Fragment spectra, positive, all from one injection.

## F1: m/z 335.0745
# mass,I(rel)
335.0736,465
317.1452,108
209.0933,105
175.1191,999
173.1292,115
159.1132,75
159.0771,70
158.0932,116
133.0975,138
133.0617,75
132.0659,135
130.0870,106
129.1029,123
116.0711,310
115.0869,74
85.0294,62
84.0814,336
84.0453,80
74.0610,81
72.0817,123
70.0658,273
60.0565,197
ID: Fragments with one fitting formula: 159.1132 C7H15N2O2+, 159.0771 C6H11N2O3+, 133.0975 C5H13N2O2+, 132.0659 C5H10NO3+, 130.0870 C6H12NO2+, 129.1029 C6H13N2O+, 116.0711 C5H10NO2+, 115.0869 C5H11N2O+, 84.0814 C5H10N+, 70.0658 C4H8N+. No formula scored well. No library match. Elutes at 20 s.

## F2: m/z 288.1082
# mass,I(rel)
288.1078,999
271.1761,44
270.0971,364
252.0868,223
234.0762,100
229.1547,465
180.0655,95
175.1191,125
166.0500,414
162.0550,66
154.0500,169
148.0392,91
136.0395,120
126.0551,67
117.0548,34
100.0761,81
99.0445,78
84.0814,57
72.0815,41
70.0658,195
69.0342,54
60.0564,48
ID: C12H18NO7+; most likely C12H17NO7 as [M+H]+. No structure assigned. Class: Benzene and substituted derivatives. Confidence 0.98. Elutes at 21 s.
Chance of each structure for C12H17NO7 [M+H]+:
  O=C(O)c1ccc(O)c(NCC(O)C(O)C(O)CO)c1 (30%)
  something else (70%)
Peaks:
  69.0342 = C4H5O+
  70.0658 = C4H8N+
  72.0815 = C4H10N+
  84.0814 = C5H10N+
  99.0445 = C5H7O2+
  100.0761 = C5H10NO+
  117.0548 = C5H9O3+
  126.0551 = C6H8NO2+
  136.0395 = C7H6NO2+
  148.0392 = C8H6NO2+
  154.0500 = C7H8NO3+
  162.0550 = C9H8NO2+
  166.0500 = C8H8NO3+
  180.0655 = C9H10NO3+
  234.0762 = C12H12NO4+ (loss of 3 H2O)
  252.0868 = C12H14NO5+ (loss of 2 H2O)
  270.0971 = C12H16NO6+ (loss of H2O)
  288.1078 = C12H18NO7+ (precursor)

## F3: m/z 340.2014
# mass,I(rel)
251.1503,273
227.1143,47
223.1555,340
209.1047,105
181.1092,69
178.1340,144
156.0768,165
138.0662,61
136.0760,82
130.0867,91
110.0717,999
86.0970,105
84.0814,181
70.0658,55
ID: Fragments with one fitting formula: 156.0768 C6H10N3O2+, 138.0662 C6H8N3O+, 136.0760 C8H10NO+, 130.0867 C6H12NO2+, 110.0717 C5H8N3+, 86.0970 C5H12N+, 84.0814 C5H10N+, 70.0658 C4H8N+. No formula scored well. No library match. Elutes at 23 s.

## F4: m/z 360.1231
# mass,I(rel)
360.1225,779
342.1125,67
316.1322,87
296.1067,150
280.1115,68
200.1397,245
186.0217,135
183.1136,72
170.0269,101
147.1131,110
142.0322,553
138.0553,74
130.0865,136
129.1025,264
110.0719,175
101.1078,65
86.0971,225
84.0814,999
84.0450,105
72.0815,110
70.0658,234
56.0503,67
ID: Mass differences fit CH2O2 + H2O to 296.1067. Fragments with one fitting formula: 147.1131 C6H15N2O2+, 138.0553 C7H8NO2+, 130.0865 C6H12NO2+, 129.1025 C6H13N2O+, 101.1078 C5H13N2+, 86.0971 C5H12N+, 84.0814 C5H10N+, 84.0450 C4H6NO+, 72.0815 C4H10N+, 70.0658 C4H8N+, 56.0503 C3H6N+. Ranked ion formulas (unconfirmed): C14H22N3O6S+, score 0.27. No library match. Elutes at 25 s.

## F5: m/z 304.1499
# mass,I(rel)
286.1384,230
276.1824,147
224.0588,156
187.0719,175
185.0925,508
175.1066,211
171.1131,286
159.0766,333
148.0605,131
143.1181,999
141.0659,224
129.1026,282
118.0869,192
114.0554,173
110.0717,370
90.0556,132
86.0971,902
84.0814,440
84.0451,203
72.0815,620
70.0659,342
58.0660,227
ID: C12H22N3O6+; most likely C12H21N3O6 as [M+H]+. No structure assigned. Confidence 0.84. Elutes at 26 s.
Peaks:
  58.0660 = C3H8N+
  70.0659 = C4H8N+
  72.0815 = C4H10N+
  84.0451 = C4H6NO+
  84.0814 = C5H10N+
  86.0971 = C5H12N+
  90.0556 = C3H8NO2+
  110.0717 = C5H8N3+
  114.0554 = C5H8NO2+
  118.0869 = C5H12NO2+
  129.1026 = C6H13N2O+
  141.0659 = C6H9N2O2+
  143.1181 = C7H15N2O+
  148.0605 = C5H10NO4+
  159.0766 = C6H11N2O3+
  171.1131 = C8H15N2O2+
  185.0925 = C8H13N2O3+
  187.0719 = C7H11N2O4+

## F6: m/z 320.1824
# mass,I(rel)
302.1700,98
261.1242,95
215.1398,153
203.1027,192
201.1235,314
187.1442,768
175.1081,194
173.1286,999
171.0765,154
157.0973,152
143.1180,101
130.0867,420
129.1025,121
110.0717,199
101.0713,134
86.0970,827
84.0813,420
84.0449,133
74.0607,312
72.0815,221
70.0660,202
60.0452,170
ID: Tentatively Leu-Ser-Thr, CC(C)CC(N)C(=O)NC(CO)C(=O)NC(C(=O)O)C(C)O or a related isomer (C13H25N3O6, [M+H]+). Class: Polypeptides. Confidence 0.50. Elutes at 29 s.
Peaks:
  60.0452 = C2H6NO+
  70.0660 = C4H8N+
  72.0815 = C4H10N+
  74.0607 = C3H8NO+
  84.0449 = C4H6NO+
  84.0813 = C5H10N+
  86.0970 = C5H12N+
  101.0713 = C4H9N2O+
  110.0717 = C5H8N3+
  129.1025 = C6H13N2O+
  130.0867 = C6H12NO2+
  143.1180 = C7H15N2O+
  157.0973 = C7H13N2O2+
  171.0765 = C7H11N2O3+
  173.1286 = C8H17N2O2+
  175.1081 = C7H15N2O3+
  187.1442 = C9H19N2O2+
  201.1235 = C9H17N2O3+
  203.1027 = C8H15N2O4+
  215.1398 = C10H19N2O3+

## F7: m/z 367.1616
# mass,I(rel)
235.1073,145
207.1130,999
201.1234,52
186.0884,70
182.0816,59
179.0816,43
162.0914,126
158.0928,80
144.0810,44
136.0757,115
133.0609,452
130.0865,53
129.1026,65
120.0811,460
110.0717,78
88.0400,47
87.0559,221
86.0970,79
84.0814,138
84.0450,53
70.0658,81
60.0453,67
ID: Tentatively Ser-Phe-Asn, NC(=O)CC(NC(=O)C(Cc1ccccc1)NC(=O)C(N)CO)C(=O)O or a related isomer (C16H22N4O6, [M+H]+). Class: Polypeptides. Confidence 0.54. Elutes at 30 s.
Chance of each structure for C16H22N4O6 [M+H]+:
  Ser-Phe-Asn, NC(=O)CC(NC(=O)C(Cc1ccccc1)NC(=O)C(N)CO)C(=O)O (54%)
  something else (46%)
Peaks:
  60.0453 = C2H6NO+
  70.0658 = C4H8N+
  84.0450 = C4H6NO+
  84.0814 = C5H10N+
  86.0970 = C5H12N+
  87.0559 = C3H7N2O+
  88.0400 = C3H6NO2+
  110.0717 = C5H8N3+
  120.0811 = C8H10N+
  129.1026 = C6H13N2O+
  130.0865 = C6H12NO2+
  133.0609 = C4H9N2O3+
  136.0757 = C8H10NO+
  144.0810 = C10H10N+
  158.0928 = C6H12N3O2+
  162.0914 = C10H12NO+
  179.0816 = C9H11N2O2+
  182.0816 = C9H12NO3+
  186.0884 = C7H12N3O3+
  201.1234 = C9H17N2O3+
  207.1130 = C11H15N2O2+
  235.1073 = C12H15N2O3+

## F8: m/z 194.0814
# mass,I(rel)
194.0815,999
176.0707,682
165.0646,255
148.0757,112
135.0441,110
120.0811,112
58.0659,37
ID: C10H12NO3+; most likely C10H11NO3 as [M+H]+. No structure assigned. Confidence 0.83. Elutes at 30 s.
Peaks:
  58.0659 = C3H8N+
  120.0811 = C8H10N+ (loss of C2H2O3)
  135.0441 = C8H7O2+ (loss of C2H5NO)
  148.0757 = C9H10NO+ (loss of CH2O2)
  176.0707 = C10H10NO2+ (loss of H2O)
  194.0815 = C10H12NO3+ (precursor)

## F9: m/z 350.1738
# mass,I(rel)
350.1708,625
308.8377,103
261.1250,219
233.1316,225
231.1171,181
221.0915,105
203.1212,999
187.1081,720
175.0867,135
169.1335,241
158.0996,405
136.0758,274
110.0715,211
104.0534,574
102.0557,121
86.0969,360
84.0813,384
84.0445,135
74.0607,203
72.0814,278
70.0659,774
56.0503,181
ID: Fragments with one fitting formula: 136.0758 C8H10NO+, 110.0715 C5H8N3+, 102.0557 C4H8NO2+, 86.0969 C5H12N+, 84.0813 C5H10N+, 84.0445 C4H6NO+, 74.0607 C3H8NO+, 72.0814 C4H10N+, 70.0659 C4H8N+. Ranked ion formulas (unconfirmed): C14H28N3O5S+, score 0.17. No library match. Elutes at 34 s.

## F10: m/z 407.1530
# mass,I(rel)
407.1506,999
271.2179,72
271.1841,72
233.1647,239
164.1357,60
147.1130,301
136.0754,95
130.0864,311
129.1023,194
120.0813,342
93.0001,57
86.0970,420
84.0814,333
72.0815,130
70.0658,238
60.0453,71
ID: Fragments with one fitting formula: 147.1130 C6H15N2O2+, 130.0864 C6H12NO2+, 129.1023 C6H13N2O+, 120.0813 C8H10N+, 86.0970 C5H12N+, 84.0814 C5H10N+, 72.0815 C4H10N+, 70.0658 C4H8N+. No formula scored well. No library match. Elutes at 34 s.

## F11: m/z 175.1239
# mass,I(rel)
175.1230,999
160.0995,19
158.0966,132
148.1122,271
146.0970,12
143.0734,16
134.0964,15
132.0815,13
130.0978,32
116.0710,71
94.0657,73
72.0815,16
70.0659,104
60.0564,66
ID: C11H15N2+; most likely C11H14N2 as [M+H]+. No structure assigned. Confidence 0.85. Elutes at 38 s.
Peaks:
  70.0659 = C4H8N+
  72.0815 = C4H10N+
  94.0657 = C6H8N+ (loss of C5H7N)
  132.0815 = C9H10N+ (loss of C2H5N)
  134.0964 = C9H12N+ (loss of C2H3N)
  146.0970 = C10H12N+ (loss of CH3N)
  148.1122 = C10H14N+ (loss of HCN)
  158.0966 = C11H12N+ (loss of NH3)
  175.1230 = C11H15N2+ (precursor)

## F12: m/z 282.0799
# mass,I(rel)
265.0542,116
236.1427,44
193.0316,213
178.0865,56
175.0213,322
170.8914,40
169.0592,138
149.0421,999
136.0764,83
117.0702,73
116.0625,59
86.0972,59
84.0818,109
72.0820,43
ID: Mass differences fit NH3 to 265.0542. Ranked ion formulas (unconfirmed): C13H16NO4S+, score 0.86. Under C13H16NO4S+: peaks explained: 265.0542 C13H13O4S+, 193.0316 C10H9O2S+, 178.0865 C10H12NO2+, 175.0213 C10H7OS+, 149.0421 C9H9S+, 136.0764 C8H10NO+, 117.0702 C9H9+, 86.0972 C5H12N+, 84.0818 C5H10N+. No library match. Elutes at 45 s.

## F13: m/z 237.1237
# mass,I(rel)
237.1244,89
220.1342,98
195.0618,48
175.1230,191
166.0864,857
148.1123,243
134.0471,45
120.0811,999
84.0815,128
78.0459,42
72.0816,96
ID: C12H17N2O3+; most likely C12H16N2O3 as [M+H]+. No structure assigned. Confidence 0.85. Elutes at 48 s.
Chance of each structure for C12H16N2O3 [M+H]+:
  Ala-phe, CC(N)C(=O)NC(Cc1ccccc1)C(=O)O (18%)
  something else (82%)
Peaks:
  72.0816 = C4H10N+
  84.0815 = C5H10N+
  120.0811 = C8H10N+
  148.1123 = C10H14N+ (loss of C2H3NO3)
  166.0864 = C9H12NO2+ (loss of C3H5NO)
  175.1230 = C11H15N2+ (loss of CH2O3)
  237.1244 = C12H17N2O3+ (precursor)

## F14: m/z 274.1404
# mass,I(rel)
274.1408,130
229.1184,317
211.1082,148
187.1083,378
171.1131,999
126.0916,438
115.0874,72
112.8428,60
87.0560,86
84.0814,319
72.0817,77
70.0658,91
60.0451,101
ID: C11H20N3O5+; most likely C11H19N3O5 as [M+H]+. No structure assigned. Class: Carboxylic acids and derivatives. Confidence 0.82. Elutes at 62 s.
Peaks:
  60.0451 = C2H6NO+
  70.0658 = C4H8N+
  72.0817 = C4H10N+
  84.0814 = C5H10N+
  87.0560 = C3H7N2O+
  115.0874 = C5H11N2O+
  126.0916 = C7H12NO+
  171.1131 = C8H15N2O2+
  187.1083 = C8H15N2O3+ (loss of C3H5NO2)
  211.1082 = C10H15N2O3+ (loss of CH5NO2)
  229.1184 = C10H17N2O4+ (loss of CH3NO)
  274.1408 = C11H20N3O5+ (precursor)

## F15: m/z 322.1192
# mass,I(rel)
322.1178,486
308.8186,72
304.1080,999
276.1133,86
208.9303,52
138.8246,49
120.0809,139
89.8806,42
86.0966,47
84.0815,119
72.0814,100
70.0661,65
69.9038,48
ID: C18H16N3O3+; most likely C18H15N3O3 as [M+H]+. No structure assigned. Confidence 0.86. Elutes at 69 s.
Chance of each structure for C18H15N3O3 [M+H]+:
  Brevianamide M, O=C1NC(O)c2nc3ccccc3c(=O)n2C1Cc1ccccc1 (50%)
  O=C1C2=C(C3=NCCc4c[nH]c1c43)C1(C=CC(=O)C3OC31)CCN2 (in silico) (5%)
  something else (45%)
Peaks:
  70.0661 = C4H8N+
  120.0809 = C8H10N+
  276.1133 = C17H14N3O+ (loss of CH2O2)
  304.1080 = C18H14N3O2+ (loss of H2O)
  322.1178 = C18H16N3O3+ (precursor)

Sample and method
Species: Homo sapiens
Instrument: Q Exactive
Treatment: anti-inflammatory diet
Extract: methanol-water (1:1)
Time: visit T2
Method: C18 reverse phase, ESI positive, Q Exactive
Material: feces
Clinical group: rheumatoid arthritis
Dataset: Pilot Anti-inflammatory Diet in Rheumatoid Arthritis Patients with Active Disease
Tags: rheumatoid arthritis, diet
